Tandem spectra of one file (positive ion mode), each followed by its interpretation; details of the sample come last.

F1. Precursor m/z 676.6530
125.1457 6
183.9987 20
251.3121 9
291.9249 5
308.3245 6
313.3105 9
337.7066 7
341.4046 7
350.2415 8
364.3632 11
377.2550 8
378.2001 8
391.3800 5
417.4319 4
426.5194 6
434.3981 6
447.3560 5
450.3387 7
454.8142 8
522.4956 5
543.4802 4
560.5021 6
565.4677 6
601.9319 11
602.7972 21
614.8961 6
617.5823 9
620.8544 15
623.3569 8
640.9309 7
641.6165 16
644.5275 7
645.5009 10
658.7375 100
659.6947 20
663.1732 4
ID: Best ion formula, uncertain: C44H86NO3+. This ion alone may not settle the call. Retention 65.6 min.

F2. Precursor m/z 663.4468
551.3865 17
607.4190 100 C39H60O3P+ loss of C3H4O
644.7016 4
645.6888 4
ID: [M+H]+ of C42H63O4P, probably Tris(2,4-di-tert-butylphenyl)phosphate, CC(C)(C)c1ccc(OP(=O)(Oc2ccc(C(C)(C)C)cc2C(C)(C)C)Oc2ccc(C(C)(C)C)cc2C(C)(C)C)c(C(C)(C)C)c1. A better scan would help confirm this. Retention 65.9 min.
Chance of each structure for C42H63O4P [M+H]+: Tris(2,4-di-tert-butylphenyl)phosphate, CC(C)(C)c1ccc(OP(=O)(Oc2ccc(C(C)(C)C)cc2C(C)(C)C)Oc2ccc(C(C)(C)C)cc2C(C)(C)C)c(C(C)(C)C)c1, p=74%; tris(3,5-ditert-butylphenyl) phosphate, CC(C)(C)c1cc(OP(=O)(Oc2cc(C(C)(C)C)cc(C(C)(C)C)c2)Oc2cc(C(C)(C)C)cc(C(C)(C)C)c2)cc(C(C)(C)C)c1, p=4%; not listed, p=22%

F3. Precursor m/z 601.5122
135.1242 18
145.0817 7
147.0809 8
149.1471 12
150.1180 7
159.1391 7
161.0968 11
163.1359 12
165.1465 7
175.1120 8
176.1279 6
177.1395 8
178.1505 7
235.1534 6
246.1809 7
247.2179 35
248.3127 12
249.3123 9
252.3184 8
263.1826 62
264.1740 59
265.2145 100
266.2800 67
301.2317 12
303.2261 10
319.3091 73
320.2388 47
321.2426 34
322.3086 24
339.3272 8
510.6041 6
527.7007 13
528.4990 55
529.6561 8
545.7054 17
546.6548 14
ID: Best ion formula, uncertain: C39H69O4+. A better scan would help confirm this. Much of the strong signal is not assigned to this ion. Retention 66.1 min.

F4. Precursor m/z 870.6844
184.0213 100 C7H6NO5+
ID: A weak lead: PC 42:2, C50H96NO8P, [M+H]+. A better scan would help confirm this. Retention 66.2 min.

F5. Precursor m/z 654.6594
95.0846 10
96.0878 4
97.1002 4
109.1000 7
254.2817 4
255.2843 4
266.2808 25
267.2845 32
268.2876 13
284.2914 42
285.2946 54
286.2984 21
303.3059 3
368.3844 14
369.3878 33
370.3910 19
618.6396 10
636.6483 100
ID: Mass differences fit H2O to 636.6483. Fragments with one fitting formula: 109.1000 C8H13+, 95.0846 C7H11+. Retention 66.2 min.

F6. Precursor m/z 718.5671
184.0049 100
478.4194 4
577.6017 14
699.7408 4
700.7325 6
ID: Best ion formula, uncertain: C40H81NO7P+. Much of the strong signal is not assigned to this ion. Retention 66.2 min.

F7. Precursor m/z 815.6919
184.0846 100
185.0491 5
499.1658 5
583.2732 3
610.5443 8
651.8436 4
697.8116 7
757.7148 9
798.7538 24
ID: A weak lead: SM 42:1;O2, C47H95N2O6P, [M+H]+. A better scan would help confirm this. Retention 66.2 min.

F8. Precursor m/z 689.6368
93.0691 13 C7H9+
95.0847 83 C7H11+
97.1003 46 C7H13+
107.0845 11 C8H11+
109.1001 63 C8H13+
111.0794 3
111.1158 27 C8H15+
121.1000 37 C9H13+
123.1156 30 C9H15+
125.1312 7 C9H17+
135.1154 39 C10H15+
137.1310 13 C10H17+
149.1308 19 C11H17+
151.1465 8 C11H19+
153.1258 5 C10H17O+
163.1464 7 C12H19+
165.1619 7 C12H21+
167.1414 3
177.1618 3
184.0712 9 C9H12O4+•
247.2393 14 C18H31+
265.2498 30 C18H33O+
266.2527 3
351.3586 3
689.6362 100 precursor
ID: Best ion formula, uncertain: C45H85O4+. Retention 66.3 min.

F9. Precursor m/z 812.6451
184.0712 100 C5H15NO4P+
207.9957 34
337.2701 8 C21H37O3+
339.2855 31 C21H39O3+
421.3631 8 C27H49O3+
423.3785 7 C27H51O3+
474.3655 5 C26H53NO4P+
605.5437 8 C39H73O4+
627.5258 4
ID: Best ion formula, uncertain: C47H91NO7P+. Class: Glycerophospholipids. Retention 66.4 min.

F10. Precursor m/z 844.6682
184.0341 100 C4H11NO5P+
264.2932 11
369.4131 4
378.4447 5
524.5476 4
563.0040 14
576.4870 8
578.6512 4
587.3329 6
588.6959 6
635.2377 3
651.4272 5
698.7904 5
716.7837 8
720.6891 8
738.7472 4
785.3854 4
789.7891 4
800.5319 4
825.7498 4
826.7208 6
827.7603 14
ID: A weak lead: PC 40:1, C48H94NO8P, [M+H]+. A better scan would help confirm this. Retention 66.4 min.

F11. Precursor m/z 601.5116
91.0534 8 C7H7+
93.0690 24 C7H9+
95.0846 100 C7H11+
97.0639 5 C6H9O+
97.1003 32 C7H13+
99.0794 4
105.0689 7 C8H9+
107.0845 24 C8H11+
109.1001 63 C8H13+
111.0794 7 C7H11O+
111.1158 15 C8H15+
113.0951 3
119.0843 9 C9H11+
121.0999 47 C9H13+
123.1156 38 C9H15+
125.0948 3
133.0998 14 C10H13+
135.1154 42 C10H15+
137.1310 16 C10H17+
147.1152 12 C11H15+
149.1308 24 C11H17+
151.1464 10 C11H19+
153.1257 6 C10H17O+
161.1307 11 C12H17+
163.1463 14 C12H19+
165.1620 6 C12H21+
175.1462 11 C13H19+
177.1618 6 C13H21+
189.1616 3
245.2235 7 C18H29+
247.2391 11 C18H31+
263.2340 20 C18H31O+
265.2497 26 C18H33O+
601.5122 85 precursor
ID: C39H69O4+; most likely C39H70O5 as [M+H-H2O]+. No structure assigned. Retention 66.4 min.

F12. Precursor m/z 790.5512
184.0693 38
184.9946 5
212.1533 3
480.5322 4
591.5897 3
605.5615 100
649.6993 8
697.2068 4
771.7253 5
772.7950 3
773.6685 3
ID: Best ion formula, uncertain: C42H81NO10P+. Retention 66.5 min.

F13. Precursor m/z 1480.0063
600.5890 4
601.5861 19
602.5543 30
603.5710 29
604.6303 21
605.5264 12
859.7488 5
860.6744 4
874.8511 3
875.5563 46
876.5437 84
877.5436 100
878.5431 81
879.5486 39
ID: Best ion formula, uncertain: C81H150NaO17P2+. A better scan would help confirm this. Much of the strong signal is not assigned to this ion. Retention 66.6 min.

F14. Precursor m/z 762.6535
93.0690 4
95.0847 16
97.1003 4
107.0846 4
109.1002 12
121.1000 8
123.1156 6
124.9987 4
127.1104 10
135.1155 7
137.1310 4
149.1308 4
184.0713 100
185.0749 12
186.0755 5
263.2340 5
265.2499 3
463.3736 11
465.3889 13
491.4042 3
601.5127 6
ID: Fragments with one fitting formula: 135.1155 C10H15+, 127.1104 C8H15O+, 123.1156 C9H15+, 121.1000 C9H13+, 109.1002 C8H13+, 95.0847 C7H11+. Retention 66.6 min.

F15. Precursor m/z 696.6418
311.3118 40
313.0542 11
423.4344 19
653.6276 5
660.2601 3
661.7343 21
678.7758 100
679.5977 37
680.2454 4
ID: Composition C43H86NO5+; not identified further. A better scan would help confirm this. Much of the strong signal is not assigned to this ion. Retention 66.7 min.

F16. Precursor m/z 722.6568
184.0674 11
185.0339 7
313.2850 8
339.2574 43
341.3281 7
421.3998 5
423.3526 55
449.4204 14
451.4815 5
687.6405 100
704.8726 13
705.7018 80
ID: Composition C45H88NO5+; not identified further. A better scan would help confirm this. Much of the strong signal is not assigned to this ion. Retention 66.8 min.

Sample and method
Species: Homo sapiens
Instrument: LTQ Orbitrap Velos
Sample: strain: Calu-3; extract: MPLEx chloroform/methanol, organic phase (lipids); treatment: pandemic H1N1 influenza virus (Cal04); material: cultured lung cells, lipid extract; method: lipidomics LC-MS/MS, positive mode, C18 column, LTQ Orbitrap Velos; time: 24 h
Project: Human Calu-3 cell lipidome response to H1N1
